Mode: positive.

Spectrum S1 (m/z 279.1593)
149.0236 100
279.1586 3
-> Ion C16H23O4+, likely [M+H]+ of C16H22O4; structure open. Likely class: Benzene and substituted derivatives. Confidence 0.77. Retention 529 s.
Chance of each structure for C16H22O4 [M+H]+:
- 27% Dibutyl phthalate, CCCCOC(=O)c1ccccc1C(=O)OCCCC
- 6% Diisobutyl phthalate, CC(C)COC(=O)c1ccccc1C(=O)OCC(C)C
- 5% Octyl hydrogen phthalate, CCCCCCCCOC(=O)c1ccccc1C(=O)O
- 62% something else
Assigned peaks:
- 149.0236 C8H5O3+
- 279.1586 C16H23O4+ (precursor)

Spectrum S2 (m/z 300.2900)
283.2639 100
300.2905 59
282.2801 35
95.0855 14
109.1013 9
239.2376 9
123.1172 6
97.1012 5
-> [M+H]+ of C18H37NO2; probably Palmitoylethanolamide, CCCCCCCCCCCCCCCC(=O)NCCO or a near isomer. Likely class: Organonitrogen compounds. Confidence 0.75. Retention 527 s.
Chance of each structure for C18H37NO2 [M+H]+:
- 75% Palmitoylethanolamide, CCCCCCCCCCCCCCCC(=O)NCCO
- 4% 2-aminoethyl hexadecanoate, CCCCCCCCCCCCCCCC(=O)OCCN
- 21% something else
Assigned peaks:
- 95.0855 C7H11+
- 97.1012 C7H13+
- 109.1013 C8H13+
- 123.1172 C9H15+
- 239.2376 C16H31O+ (C2H7NO lost)
- 282.2801 C18H36NO+ (H2O lost)
- 283.2639 C18H35O2+ (NH3 lost)
- 300.2905 C18H38NO2+ (precursor)

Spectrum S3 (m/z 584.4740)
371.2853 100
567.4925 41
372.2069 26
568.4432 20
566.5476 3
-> Tentative composition C30H66NO9+. This scan alone may not settle the call. Retention 496 s.

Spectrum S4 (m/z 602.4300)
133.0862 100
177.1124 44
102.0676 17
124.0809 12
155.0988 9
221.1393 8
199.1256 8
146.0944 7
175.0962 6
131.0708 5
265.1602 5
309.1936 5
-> Low-mass fragments fit 133.0862 C6H13O3+, 131.0708 C6H11O3+. No confident formula. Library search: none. Retention 390 s.

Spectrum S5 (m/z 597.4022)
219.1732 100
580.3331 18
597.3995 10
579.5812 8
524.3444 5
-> Tentatively Cn1c(=O)n(Cc2cc(C(C)(C)C)c(O)c(C(C)(C)C)c2)c(=O)n(Cc2cc(C(C)(C)C)c(O)c(C(C)(C)C)c2)c1=O (C34H49N3O5, [M+NH4]+). This ion alone may not settle the call. Confidence 0.61. Retention 558 s.
Assigned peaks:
- 219.1732 C13H21N3+•
- 597.3995 C34H53N4O5+ (precursor)

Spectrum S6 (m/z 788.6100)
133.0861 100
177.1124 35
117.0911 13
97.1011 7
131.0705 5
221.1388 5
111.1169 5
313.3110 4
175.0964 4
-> Tentatively CCCCCCCCCCCCCCCCOCCOCCOCCOCCOCCOCCOCCOCCOCCOCCOCCOCCO or a related isomer (C40H82O13, [M+NH4]+). Likely class: Organooxygen compounds. Confidence 0.58. Retention 577 s.
Chance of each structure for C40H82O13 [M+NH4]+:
- 58% CCCCCCCCCCCCCCCCOCCOCCOCCOCCOCCOCCOCCOCCOCCOCCOCCOCCO
- 4% CCCCCCCCC(CCCCCC)COCCOCCOCCOCCOCCOCCOCCOCCOCCOCCOCCOCCO
- 38% something else
Assigned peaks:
- 97.1011 C7H13+
- 111.1169 C8H15+
- 117.0911 C6H13O2+
- 131.0705 C6H11O3+
- 133.0861 C6H13O3+
- 177.1124 C8H17O4+
- 221.1388 C10H21O5+
- 313.3110 C20H41O2+

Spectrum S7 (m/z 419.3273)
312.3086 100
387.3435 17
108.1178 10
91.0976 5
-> Tentative composition C25H43N2O3+. Some main peaks are unassigned, so the spectrum may be mixed. Retention 505 s.

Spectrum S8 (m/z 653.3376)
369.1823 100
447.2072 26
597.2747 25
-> Neutral losses: C4H8 to 597.2747. Tentative formulas, best first: C43H45N2O4+ (score 0.25, explains 91%). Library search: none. Retention 584 s.

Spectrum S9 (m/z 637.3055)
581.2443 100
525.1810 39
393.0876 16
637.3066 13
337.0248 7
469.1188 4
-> Tentative composition C33H51O8P2+. This ion alone may not settle the call. Confidence 0.73. Retention 473 s.
Assigned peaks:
- 337.0248 C11H15O8P2+
- 393.0876 C15H23O8P2+
- 469.1188 C21H27O8P2+
- 525.1810 C25H35O8P2+
- 581.2443 C29H43O8P2+ (C4H8 lost)
- 637.3066 C33H51O8P2+ (precursor)

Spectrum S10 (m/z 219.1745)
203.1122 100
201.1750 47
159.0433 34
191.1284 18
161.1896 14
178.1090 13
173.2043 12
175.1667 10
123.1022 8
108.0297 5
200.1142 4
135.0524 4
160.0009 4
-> Tentative composition C15H23O+. This scan alone may not settle the call. Some main peaks are unassigned, so the spectrum may be mixed. Retention 549 s.

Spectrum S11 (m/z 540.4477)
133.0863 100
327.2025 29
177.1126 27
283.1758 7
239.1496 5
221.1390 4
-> Tentatively CCCCCCCCCCCCCCOCCOCCOCCOCCOCCOCCOCCO or a related isomer (C28H58O8, [M+NH4]+). Likely class: Organooxygen compounds. Confidence 0.51. Retention 495 s.
Chance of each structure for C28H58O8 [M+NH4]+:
- 51% CCCCCCCCCCCCCCOCCOCCOCCOCCOCCOCCOCCO
- 3% CCCCCCCCCCCCC(C)OCCOCCOCCOCCOCCOCCOCCO (in silico)
- 46% something else
Assigned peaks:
- 239.1496 C10H23O6+
- 283.1758 C12H27O7+
- 327.2025 C14H31O8+

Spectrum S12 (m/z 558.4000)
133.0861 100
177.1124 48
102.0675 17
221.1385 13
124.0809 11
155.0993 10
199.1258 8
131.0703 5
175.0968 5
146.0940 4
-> Tentative formulas, best first: C30H56NO8+ (score 0.50, explains 58%). If C30H56NO8+: assigned ions: 175.0968 C8H15O4+, 131.0703 C6H11O3+. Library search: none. Retention 397 s.

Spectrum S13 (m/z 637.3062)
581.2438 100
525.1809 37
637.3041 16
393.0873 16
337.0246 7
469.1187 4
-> Neutral losses: C4H8 to 581.2438. Tentative formulas, best first: C29H49O15+ (score 0.84, explains 96%). Top candidate: [M+H]+ of C29H48O15. If C29H49O15+: fragments: 581.2438 C25H41O15+, 525.1809 C21H33O15+, 469.1187 C17H25O15+, 393.0873 C11H21O15+, 337.0246 C7H13O15+. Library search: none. Retention 513 s.

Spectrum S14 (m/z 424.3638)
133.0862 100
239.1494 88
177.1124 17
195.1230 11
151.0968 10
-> [M+NH4]+ of C22H46O6; probably Laureth-5, CCCCCCCCCCCCOCCOCCOCCOCCOCCO or a near isomer. Likely class: Organooxygen compounds. Confidence 0.79. Retention 433 s.
Chance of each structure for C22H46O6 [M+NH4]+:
- 44% Laureth-5, CCCCCCCCCCCCOCCOCCOCCOCCOCCO
- 17% CCCCCCCCCCC(C)OCCOCCOCCOCCOCCO
- 4% CCCCCCCCCC(CC)OCCOCCOCCOCCOCCO
- 3% CCCCCCCC(CCCC)OCCOCCOCCOCCOCCO
- 32% something else
Assigned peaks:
- 151.0968 C6H15O4+
- 195.1230 C8H19O5+
- 239.1494 C10H23O6+

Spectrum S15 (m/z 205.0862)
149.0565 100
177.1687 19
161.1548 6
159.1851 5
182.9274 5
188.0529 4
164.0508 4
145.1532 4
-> Tentative composition C12H13O3+. This scan alone may not settle the call. Some main peaks are unassigned, so the spectrum may be mixed. Retention 523 s.

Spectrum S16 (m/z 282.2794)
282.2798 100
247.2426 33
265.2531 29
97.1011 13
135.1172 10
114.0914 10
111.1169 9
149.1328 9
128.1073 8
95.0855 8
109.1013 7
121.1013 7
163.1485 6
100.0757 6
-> A weak lead: FA 18:1 amide, C18H35NO, [M+H]+. Confidence 0.61. Retention 571 s.
Assigned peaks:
- 95.0855 C7H11+
- 97.1011 C7H13+
- 100.0757 C5H10NO+
- 109.1013 C8H13+
- 111.1169 C8H15+
- 114.0914 C6H12NO+
- 121.1013 C9H13+
- 128.1073 C7H14NO+
- 135.1172 C10H15+
- 149.1328 C11H17+
- 247.2426 C18H31+ (H2O + NH3 lost)
- 265.2531 C18H33O+ (NH3 lost)
- 282.2798 C18H36NO+ (precursor)

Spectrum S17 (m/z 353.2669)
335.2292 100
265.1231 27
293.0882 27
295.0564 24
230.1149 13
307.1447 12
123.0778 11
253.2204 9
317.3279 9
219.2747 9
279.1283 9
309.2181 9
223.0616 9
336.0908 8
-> Tentative composition C19H38NaO4+. This ion alone may not settle the call. Retention 577 s.

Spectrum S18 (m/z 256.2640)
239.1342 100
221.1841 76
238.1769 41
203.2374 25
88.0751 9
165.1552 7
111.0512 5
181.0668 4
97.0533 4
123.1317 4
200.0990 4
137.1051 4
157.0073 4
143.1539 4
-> Tentative composition C16H34NO+. This scan alone may not settle the call. Retention 575 s.

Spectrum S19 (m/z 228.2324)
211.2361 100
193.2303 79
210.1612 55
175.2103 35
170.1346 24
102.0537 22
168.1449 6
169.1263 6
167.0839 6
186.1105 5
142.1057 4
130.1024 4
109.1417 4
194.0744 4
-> Tentative composition C14H30NO+. This scan alone may not settle the call. Retention 509 s.

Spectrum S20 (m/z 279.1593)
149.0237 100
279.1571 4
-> Ion C16H23O4+, likely [M+H]+ of C16H22O4; structure open. Likely class: Benzene and substituted derivatives. Confidence 0.77. Retention 506 s.
Chance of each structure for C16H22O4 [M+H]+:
- 27% Dibutyl phthalate, CCCCOC(=O)c1ccccc1C(=O)OCCCC
- 8% Diisobutyl phthalate, CC(C)COC(=O)c1ccccc1C(=O)OCC(C)C
- 7% Octyl hydrogen phthalate, CCCCCCCCOC(=O)c1ccccc1C(=O)O
- 58% something else
Assigned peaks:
- 149.0237 C8H5O3+
- 279.1571 C16H23O4+ (precursor)

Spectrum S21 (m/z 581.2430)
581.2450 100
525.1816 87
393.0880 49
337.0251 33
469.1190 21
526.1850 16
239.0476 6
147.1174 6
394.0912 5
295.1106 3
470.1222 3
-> Neutral losses: C4H8 to 525.1816. Low-mass fragments fit 147.1174 C11H15+. Tentative formulas, best first: C30H37N4O6S+ (score 0.10, explains 86%). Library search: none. Retention 468 s.

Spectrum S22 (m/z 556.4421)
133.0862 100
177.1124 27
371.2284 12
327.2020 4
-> Tentatively Octaethylene glycol monododecyl ether, CCCCCCCCCCCCOCCOCCOCCOCCOCCOCCOCCOCCO or a related isomer (C28H58O9, [M+NH4]+). Likely class: Organooxygen compounds. Confidence 0.68. Retention 413 s.
Chance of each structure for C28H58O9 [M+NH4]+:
- 68% Octaethylene glycol monododecyl ether, CCCCCCCCCCCCOCCOCCOCCOCCOCCOCCOCCOCCO
- 32% something else
Assigned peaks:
- 133.0862 C6H13O3+
- 177.1124 C8H17O4+
- 327.2020 C14H31O8+
- 371.2284 C16H35O9+

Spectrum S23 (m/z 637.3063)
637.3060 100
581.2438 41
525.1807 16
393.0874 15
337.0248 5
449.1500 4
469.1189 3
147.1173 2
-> Neutral losses: C4H8 to 581.2438. Tentative formulas, best first: C28H46N4NaO11+ (score 0.34, explains 100%). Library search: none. Retention 582 s.

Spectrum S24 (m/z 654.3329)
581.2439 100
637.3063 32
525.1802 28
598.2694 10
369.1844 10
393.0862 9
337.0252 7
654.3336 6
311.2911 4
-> Tentative composition C33H54NO8P2+. Confidence 0.58. Retention 466 s.
Chance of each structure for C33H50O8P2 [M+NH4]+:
- 33% CC(C)(C)c1ccc(OP2(=O)OCC3(CO2)COP(=O)(Oc2ccc(C(C)(C)C)cc2C(C)(C)C)OC3)c(C(C)(C)C)c1
- 67% something else
Assigned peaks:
- 337.0252 C11H15O8P2+
- 369.1844 C19H30O5P+
- 393.0862 C15H23O8P2+
- 525.1802 C25H35O8P2+
- 581.2439 C29H43O8P2+ (C4H11N lost)
- 598.2694 C29H46NO8P2+ (C4H8 lost)
- 637.3063 C33H51O8P2+ (NH3 lost)
- 654.3336 C33H54NO8P2+ (precursor)

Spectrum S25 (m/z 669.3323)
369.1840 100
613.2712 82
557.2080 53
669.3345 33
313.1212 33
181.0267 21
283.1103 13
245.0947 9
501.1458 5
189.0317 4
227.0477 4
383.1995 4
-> Neutral losses: C4H8 to 613.2712. Tentative formulas, best first: C34H55O9P2+ (score 0.18, explains 100%). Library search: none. Retention 484 s.

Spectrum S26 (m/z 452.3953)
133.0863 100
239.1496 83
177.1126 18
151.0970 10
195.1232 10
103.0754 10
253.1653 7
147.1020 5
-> Tentatively CCCCCCCCCCCCCCOCCOCCOCCOCCOCCO or a related isomer (C24H50O6, [M+NH4]+). Likely class: Organooxygen compounds. Confidence 0.56. Retention 515 s.
Chance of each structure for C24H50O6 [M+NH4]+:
- 56% CCCCCCCCCCCCCCOCCOCCOCCOCCOCCO
- 44% something else
Assigned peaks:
- 103.0754 C5H11O2+
- 147.1020 C7H15O3+
- 151.0970 C6H15O4+
- 195.1232 C8H19O5+
- 239.1496 C10H23O6+
- 253.1653 C11H25O6+

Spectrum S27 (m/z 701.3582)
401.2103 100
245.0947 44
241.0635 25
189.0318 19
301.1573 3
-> Tentative composition C35H59O10P2+. Confidence 0.75. Retention 511 s.
Assigned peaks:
- 189.0318 C7H10O4P+
- 241.0635 C11H14O4P+
- 245.0947 C11H18O4P+
- 401.2103 C20H34O6P+

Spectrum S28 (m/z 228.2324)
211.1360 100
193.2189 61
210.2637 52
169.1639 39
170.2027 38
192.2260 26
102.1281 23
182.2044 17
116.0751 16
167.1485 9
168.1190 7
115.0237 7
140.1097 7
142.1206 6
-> Tentative composition C14H30NO+. This scan alone may not settle the call. Retention 539 s.

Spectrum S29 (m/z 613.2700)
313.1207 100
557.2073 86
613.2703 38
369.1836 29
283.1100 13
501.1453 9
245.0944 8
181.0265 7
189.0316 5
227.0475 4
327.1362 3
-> Neutral losses: C4H8 to 557.2073. Tentative formulas, best first: C30H47O9P2+ (score 0.25, explains 100%). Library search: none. Retention 531 s.

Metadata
Instrument: LTQ Velos ETD
Preparation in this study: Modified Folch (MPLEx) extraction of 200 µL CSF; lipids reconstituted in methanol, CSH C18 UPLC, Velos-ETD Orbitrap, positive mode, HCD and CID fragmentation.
Method: lipidomics LC-MS/MS positive mode
Run type: pooled QC
Study: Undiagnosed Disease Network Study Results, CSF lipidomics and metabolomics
